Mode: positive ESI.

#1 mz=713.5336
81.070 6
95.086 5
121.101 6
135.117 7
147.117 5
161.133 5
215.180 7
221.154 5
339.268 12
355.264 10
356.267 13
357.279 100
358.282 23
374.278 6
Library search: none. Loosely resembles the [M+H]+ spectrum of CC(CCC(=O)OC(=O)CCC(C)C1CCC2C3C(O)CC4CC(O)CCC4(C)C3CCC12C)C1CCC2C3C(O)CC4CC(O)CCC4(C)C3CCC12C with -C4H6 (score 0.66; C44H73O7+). No confident formula. Fragments with one fitting formula: 161.133 C12H17+, 147.117 C11H15+, 135.117 C10H15+, 121.101 C9H13+, 95.086 C7H11+, 81.070 C6H9+. Retention time: 300 s.

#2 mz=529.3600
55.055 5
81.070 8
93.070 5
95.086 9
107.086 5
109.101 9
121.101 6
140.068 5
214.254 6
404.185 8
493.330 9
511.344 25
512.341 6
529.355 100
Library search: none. No confident formula. Fragments with one fitting formula: 121.101 C9H13+, 109.101 C8H13+, 107.086 C8H11+, 95.086 C7H11+, 93.070 C7H9+, 81.070 C6H9+, 55.055 C4H7+. Retention time: 301 s.

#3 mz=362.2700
81.070 13 C6H9+
109.101 11 C8H13+
123.117 24 C9H15+
135.117 24 C10H15+
149.132 17 C11H17+
217.195 15 C16H25+ (loss of C6H11NO3)
253.195 28 C19H25+ (loss of C3H11NO3)
257.226 28 C19H29+ (loss of C3H7NO3)
275.237 100 C19H31O+ (loss of C3H5NO2)
276.240 22
299.200 22 C20H27O2+ (loss of C2H9NO)
303.231 13 C20H31O2+ (loss of C2H5NO)
321.182 34
362.272 12 precursor
Ion formula probably C22H36NO3+. Confidence 0.59. Retention time: 302 s.
Structure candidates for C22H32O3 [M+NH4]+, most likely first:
7beta-ethoxycallitirisic acid, CCOC1CC2C(C)(C(=O)O)CCCC2(C)c2ccc(C(C)C)cc21 11%
something else 89%

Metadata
Organism: Rattus norvegicus
Mass spectrometer: Q Exactive
Sample: material: feces
Title: ONR RatStudy
Tags: Sleep Deprivation
MassIVE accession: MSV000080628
